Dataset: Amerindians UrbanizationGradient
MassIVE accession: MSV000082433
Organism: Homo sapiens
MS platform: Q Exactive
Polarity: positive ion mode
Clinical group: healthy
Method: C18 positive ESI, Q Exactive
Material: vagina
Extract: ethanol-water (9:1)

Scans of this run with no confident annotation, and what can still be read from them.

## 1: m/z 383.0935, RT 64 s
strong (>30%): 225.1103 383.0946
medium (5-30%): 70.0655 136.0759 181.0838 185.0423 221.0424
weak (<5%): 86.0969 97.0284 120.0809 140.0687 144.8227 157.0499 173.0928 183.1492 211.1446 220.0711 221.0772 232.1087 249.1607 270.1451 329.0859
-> Losses from the precursor: C6H10O5 to 221.0424. Low-mass fragments fit 120.0809 C8H10N+, 70.0655 C4H8N+. Commonly read as 70.0655 (proline immonium), though other structures fit.

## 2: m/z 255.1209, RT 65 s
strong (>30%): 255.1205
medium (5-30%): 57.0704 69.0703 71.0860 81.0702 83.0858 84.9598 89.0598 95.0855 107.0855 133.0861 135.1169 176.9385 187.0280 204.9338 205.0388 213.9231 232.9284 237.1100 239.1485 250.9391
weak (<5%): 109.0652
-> Tentative composition C11H20NaO5+.
Peaks:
- 255.1205 precursor
- 237.1100 C11H18NaO4+ loss of H2O
- 109.0652 C7H9O+ loss of C4H11NaO4
- 107.0855 C8H11+ loss of C3H9NaO5
- 95.0855 C7H11+ loss of C4H9NaO5
- 89.0598 C4H9O2+ loss of C7H11NaO3
- 83.0858 C6H11+ loss of C5H9NaO5
- 81.0702 C6H9+ loss of C5H11NaO5
- 71.0860 C5H11+ loss of C6H9NaO5
- 69.0703 C5H9+ loss of C6H11NaO5
- 57.0704 C4H9+ loss of C7H11NaO5

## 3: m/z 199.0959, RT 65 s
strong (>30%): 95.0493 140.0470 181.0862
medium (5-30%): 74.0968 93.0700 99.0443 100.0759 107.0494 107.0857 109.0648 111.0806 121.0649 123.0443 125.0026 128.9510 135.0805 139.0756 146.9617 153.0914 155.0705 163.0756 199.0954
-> Ion formula C10H15O4+; adduct and structure open. This scan alone may not settle the call.
Peaks:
- 199.0954 precursor
- 181.0862 C10H13O3+ loss of H2O
- 163.0756 C10H11O2+ loss of 2 H2O
- 155.0705 C8H11O3+ loss of C2H4O
- 153.0914 C9H13O2+ loss of CH2O2
- 140.0470 C7H8O3+•
- 139.0756 C8H11O2+ loss of C2H4O2
- 135.0805 C9H11O+ loss of CH2O2 + H2O
- 123.0443 C7H7O2+ loss of C3H8O2
- 121.0649 C8H9O+ loss of C2H6O3
- 111.0806 C7H11O+ loss of C3H4O3
- 109.0648 C7H9O+ loss of C3H6O3
- 107.0857 C8H11+ loss of C2H4O4
- 107.0494 C7H7O+ loss of C3H8O3
- 99.0443 C5H7O2+ loss of C5H8O2
- 95.0493 C6H7O+ loss of C4H8O3
- 93.0700 C7H9+ loss of C3H6O4

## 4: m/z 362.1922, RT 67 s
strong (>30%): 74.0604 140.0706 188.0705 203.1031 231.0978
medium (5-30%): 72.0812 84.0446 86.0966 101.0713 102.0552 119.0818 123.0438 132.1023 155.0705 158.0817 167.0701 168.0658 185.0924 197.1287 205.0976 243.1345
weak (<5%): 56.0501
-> Tentatively Thr-Glu-Ile, CCC(C)C(NC(=O)C(CCC(=O)O)NC(=O)C(N)C(C)O)C(=O)O or a related isomer (C15H27N3O7, [M+H]+).
Peaks:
- 243.1345 C11H19N2O4+ loss of C4H9NO3
- 231.0978 C9H15N2O5+ loss of C6H13NO2
- 203.1031 C8H15N2O4+ loss of C7H13NO3
- 197.1287 C10H17N2O2+ loss of C5H11NO5
- 188.0705 C11H10NO2+ loss of C4H18N2O5
- 185.0924 C8H13N2O3+ loss of C7H15NO4
- 168.0658 C8H10NO3+ loss of C7H18N2O4
- 167.0701 C9H11O3+ loss of C6H17N3O4
- 158.0817 C7H12NO3+
- 155.0705 C8H11O3+
- 140.0706 C7H10NO2+
- 132.1023 C6H14NO2+
- 123.0438 C7H7O2+
- 119.0818 C4H11N2O2+
- 102.0552 C4H8NO2+
- 101.0713 C4H9N2O+
- 86.0966 C5H12N+
- 84.0446 C4H6NO+
- 74.0604 C3H8NO+
- 72.0812 C4H10N+
- 56.0501 C3H6N+
Structure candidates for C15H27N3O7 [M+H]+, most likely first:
- Thr-Glu-Leu, CC(C)CC(NC(=O)C(CCC(=O)O)NC(=O)C(N)C(C)O)C(=O)O (0.25)
- Thr-Glu-Ile, CCC(C)C(NC(=O)C(CCC(=O)O)NC(=O)C(N)C(C)O)C(=O)O (0.09)
- not listed (0.66)

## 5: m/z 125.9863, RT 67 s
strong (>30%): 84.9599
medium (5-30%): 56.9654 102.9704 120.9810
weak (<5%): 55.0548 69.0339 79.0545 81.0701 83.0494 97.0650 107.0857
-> Reads as calcium adduct ion (CaC3H4NO2+).

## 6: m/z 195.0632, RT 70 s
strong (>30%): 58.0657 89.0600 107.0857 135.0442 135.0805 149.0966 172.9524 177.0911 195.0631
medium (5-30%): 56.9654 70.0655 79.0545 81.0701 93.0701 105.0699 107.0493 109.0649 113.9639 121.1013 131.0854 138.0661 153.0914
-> Low-mass fragments fit 138.0661 C6H8N3O+, 105.0699 C8H9+, 93.0701 C7H9+, 89.0600 C4H9O2+, 81.0701 C6H9+, 79.0545 C6H7+, 58.0657 C3H8N+. Commonly read as 89.0600 (polyethylene glycol unit), though other structures fit.

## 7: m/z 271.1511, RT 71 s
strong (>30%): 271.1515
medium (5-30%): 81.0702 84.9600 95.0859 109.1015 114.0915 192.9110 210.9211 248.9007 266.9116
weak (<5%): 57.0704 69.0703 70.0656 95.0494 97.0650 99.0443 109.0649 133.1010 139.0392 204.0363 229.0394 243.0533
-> Low-mass fragments fit 109.1015 C8H13+, 95.0859 C7H11+, 81.0702 C6H9+, 70.0656 C4H8N+, 69.0703 C5H9+, 57.0704 C4H9+. Commonly read as 70.0656 (proline immonium), though other structures fit.

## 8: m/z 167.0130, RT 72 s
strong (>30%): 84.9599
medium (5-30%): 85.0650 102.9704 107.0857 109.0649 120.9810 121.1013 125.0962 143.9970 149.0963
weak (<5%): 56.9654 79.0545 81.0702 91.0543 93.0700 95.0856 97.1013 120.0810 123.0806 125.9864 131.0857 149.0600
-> Likely inorganic or metal-containing ion.

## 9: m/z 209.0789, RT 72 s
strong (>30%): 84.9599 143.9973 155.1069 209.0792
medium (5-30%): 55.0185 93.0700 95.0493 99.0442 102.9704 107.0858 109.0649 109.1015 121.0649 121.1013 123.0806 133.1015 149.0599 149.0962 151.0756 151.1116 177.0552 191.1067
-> Ion formula C9H14NaO4+; adduct and structure open. Another ion of the same compound would help confirm this.

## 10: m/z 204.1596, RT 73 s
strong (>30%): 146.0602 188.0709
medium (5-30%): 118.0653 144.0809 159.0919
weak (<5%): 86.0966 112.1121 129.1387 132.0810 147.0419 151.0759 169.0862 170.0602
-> Ion formula C10H22NO3+; adduct and structure open. This scan alone may not settle the call. Some main peaks are unassigned, so the spectrum may be mixed.

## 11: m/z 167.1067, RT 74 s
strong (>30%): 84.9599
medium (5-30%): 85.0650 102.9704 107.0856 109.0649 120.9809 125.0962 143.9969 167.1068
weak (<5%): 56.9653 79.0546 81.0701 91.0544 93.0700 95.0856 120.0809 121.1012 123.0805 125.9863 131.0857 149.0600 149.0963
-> C10H15O2+; most likely C10H14O2 as [M+H]+. No structure assigned. Some main peaks are unassigned, so the spectrum may be mixed.

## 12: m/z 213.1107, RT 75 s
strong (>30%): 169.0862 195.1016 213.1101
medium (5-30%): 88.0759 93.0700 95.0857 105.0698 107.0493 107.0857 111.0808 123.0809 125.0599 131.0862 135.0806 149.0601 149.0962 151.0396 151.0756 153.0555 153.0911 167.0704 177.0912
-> Low-mass fragments fit 153.0555 C8H9O3+, 107.0857 C8H11+, 105.0698 C8H9+, 95.0857 C7H11+, 93.0700 C7H9+, 88.0759 C4H10NO+.

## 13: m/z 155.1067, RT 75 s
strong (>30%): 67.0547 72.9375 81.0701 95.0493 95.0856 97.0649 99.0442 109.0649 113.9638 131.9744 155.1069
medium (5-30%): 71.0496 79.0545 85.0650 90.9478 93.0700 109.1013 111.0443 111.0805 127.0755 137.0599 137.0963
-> C9H15O2+; most likely C9H14O2 as [M+H]+. No structure assigned.
Peaks:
- 155.1069 precursor
- 137.0963 C9H13O+ loss of H2O
- 127.0755 C7H11O2+ loss of C2H4
- 111.0805 C7H11O+ loss of C2H4O
- 111.0443 C6H7O2+ loss of C3H8
- 109.1013 C8H13+ loss of CH2O2
- 109.0649 C7H9O+ loss of C2H6O
- 99.0442 C5H7O2+ loss of C4H8
- 97.0649 C6H9O+ loss of C3H6O
- 95.0856 C7H11+ loss of C2H4O2
- 95.0493 C6H7O+ loss of C3H8O
- 93.0700 C7H9+ loss of C2H6O2
- 85.0650 C5H9O+ loss of C4H6O
- 81.0701 C6H9+ loss of C3H6O2
- 79.0545 C6H7+ loss of C3H8O2
- 71.0496 C4H7O+ loss of C5H8O
- 67.0547 C5H7+ loss of C4H8O2

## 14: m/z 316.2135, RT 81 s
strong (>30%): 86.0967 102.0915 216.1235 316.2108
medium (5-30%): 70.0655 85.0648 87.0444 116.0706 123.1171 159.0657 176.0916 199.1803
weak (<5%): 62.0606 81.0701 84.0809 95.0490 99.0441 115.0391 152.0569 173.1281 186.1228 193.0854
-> C16H30NO5+; most likely C16H29NO5 as [M+H]+. No structure assigned. This scan alone may not settle the call.
Peaks:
- 316.2108 precursor
- 216.1235 C10H18NO4+ loss of C6H12O
- 176.0916 C7H14NO4+ loss of C9H16O
- 159.0657 C7H11O4+ loss of C9H19NO
- 123.1171 C9H15+ loss of C7H15NO5
- 116.0706 C5H10NO2+
- 115.0391 C5H7O3+
- 102.0915 C5H12NO+
- 99.0441 C5H7O2+
- 95.0490 C6H7O+
- 87.0444 C4H7O2+
- 86.0967 C5H12N+
- 85.0648 C5H9O+
- 84.0809 C5H10N+
- 81.0701 C6H9+
- 70.0655 C4H8N+
- 62.0606 C2H8NO+
Structure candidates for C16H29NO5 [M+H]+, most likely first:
- COC(=O)CCC(=O)OCCN1C(C)(C)CC(O)CC1(C)C (0.40)
- C=C(CC(=O)OC)OOCCN1C(C)(C)CC(O)CC1(C)C (0.05)
- COC(=O)CCC(=O)OCCN1C(C)(C)CCC(O)C1(C)C (0.03)
- not listed (0.52)

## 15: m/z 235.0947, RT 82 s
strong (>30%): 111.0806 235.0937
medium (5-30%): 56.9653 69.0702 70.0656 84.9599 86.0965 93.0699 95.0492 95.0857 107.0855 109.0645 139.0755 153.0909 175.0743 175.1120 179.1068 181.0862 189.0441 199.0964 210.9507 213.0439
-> Losses from the precursor: C2H4O2 to 175.0743. Low-mass fragments fit 107.0855 C8H11+, 95.0857 C7H11+, 93.0699 C7H9+, 86.0965 C5H12N+, 70.0656 C4H8N+, 69.0702 C5H9+. Commonly read as 86.0965 (leucine or isoleucine immonium), 70.0656 (proline immonium), though other structures fit.

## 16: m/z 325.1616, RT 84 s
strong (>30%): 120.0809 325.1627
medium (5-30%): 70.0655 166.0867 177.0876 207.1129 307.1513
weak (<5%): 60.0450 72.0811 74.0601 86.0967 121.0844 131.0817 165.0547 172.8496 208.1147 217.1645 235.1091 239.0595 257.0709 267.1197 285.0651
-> Losses from the precursor: H2O to 307.1513. Low-mass fragments fit 120.0809 C8H10N+, 86.0967 C5H12N+, 74.0601 C3H8NO+, 72.0811 C4H10N+, 70.0655 C4H8N+, 60.0450 C2H6NO+. Commonly read as 120.0809 (phenylalanine immonium), 70.0655 (proline immonium), though other structures fit. Candidate ion formulas, none certain: C12H25N2O8+ (77% of fragment height).

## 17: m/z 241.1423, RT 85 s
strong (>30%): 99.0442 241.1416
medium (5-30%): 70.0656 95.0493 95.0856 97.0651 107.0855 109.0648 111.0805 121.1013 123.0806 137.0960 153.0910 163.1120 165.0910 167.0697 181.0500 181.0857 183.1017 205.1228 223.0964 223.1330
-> Losses from the precursor: H2O to 223.1330, C6H10O4 to 95.0856. Low-mass fragments fit 107.0855 C8H11+, 95.0856 C7H11+, 70.0656 C4H8N+. Commonly read as 70.0656 (proline immonium), though other structures fit. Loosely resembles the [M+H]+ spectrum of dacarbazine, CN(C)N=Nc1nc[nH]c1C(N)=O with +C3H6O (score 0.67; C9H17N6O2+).

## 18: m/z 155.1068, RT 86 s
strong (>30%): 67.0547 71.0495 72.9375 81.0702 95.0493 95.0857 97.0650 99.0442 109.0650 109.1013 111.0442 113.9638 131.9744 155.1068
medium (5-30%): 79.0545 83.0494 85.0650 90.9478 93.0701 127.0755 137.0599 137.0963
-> C9H15O2+; most likely C9H14O2 as [M+H]+. No structure assigned.
Peaks:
- 155.1068 precursor
- 137.0963 C9H13O+ loss of H2O
- 127.0755 C7H11O2+ loss of C2H4
- 111.0442 C6H7O2+ loss of C3H8
- 109.1013 C8H13+ loss of CH2O2
- 109.0650 C7H9O+ loss of C2H6O
- 99.0442 C5H7O2+ loss of C4H8
- 97.0650 C6H9O+ loss of C3H6O
- 95.0857 C7H11+ loss of C2H4O2
- 95.0493 C6H7O+ loss of C3H8O
- 93.0701 C7H9+ loss of C2H6O2
- 85.0650 C5H9O+ loss of C4H6O
- 83.0494 C5H7O+ loss of C4H8O
- 81.0702 C6H9+ loss of C3H6O2
- 79.0545 C6H7+ loss of C3H8O2
- 71.0495 C4H7O+ loss of C5H8O
- 67.0547 C5H7+ loss of C4H8O2

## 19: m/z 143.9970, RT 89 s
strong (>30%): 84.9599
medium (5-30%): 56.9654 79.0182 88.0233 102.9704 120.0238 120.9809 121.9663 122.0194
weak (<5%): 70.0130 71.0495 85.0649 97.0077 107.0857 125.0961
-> Likely inorganic or metal-containing ion. This scan alone may not settle the call.

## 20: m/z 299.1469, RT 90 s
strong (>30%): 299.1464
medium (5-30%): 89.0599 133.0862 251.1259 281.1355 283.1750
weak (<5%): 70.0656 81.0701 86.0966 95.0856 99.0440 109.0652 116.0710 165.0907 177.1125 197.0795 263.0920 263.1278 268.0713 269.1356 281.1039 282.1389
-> Losses from the precursor: H2O to 281.1355, CH2O to 269.1356. Low-mass fragments fit 116.0710 C5H10NO2+, 89.0599 C4H9O2+, 86.0966 C5H12N+, 70.0656 C4H8N+. Commonly read as 89.0599 (polyethylene glycol unit), though other structures fit.

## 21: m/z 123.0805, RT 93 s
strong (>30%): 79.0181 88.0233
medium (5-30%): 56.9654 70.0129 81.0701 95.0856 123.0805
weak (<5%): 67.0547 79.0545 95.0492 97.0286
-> C8H11O+; most likely C8H10O as [M+H]+. No structure assigned.

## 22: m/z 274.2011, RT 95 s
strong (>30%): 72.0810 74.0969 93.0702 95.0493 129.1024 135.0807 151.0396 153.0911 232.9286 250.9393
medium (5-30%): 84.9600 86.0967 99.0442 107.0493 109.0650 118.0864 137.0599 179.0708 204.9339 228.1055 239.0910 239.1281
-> Tentative composition C14H28NO4+. This scan alone may not settle the call.
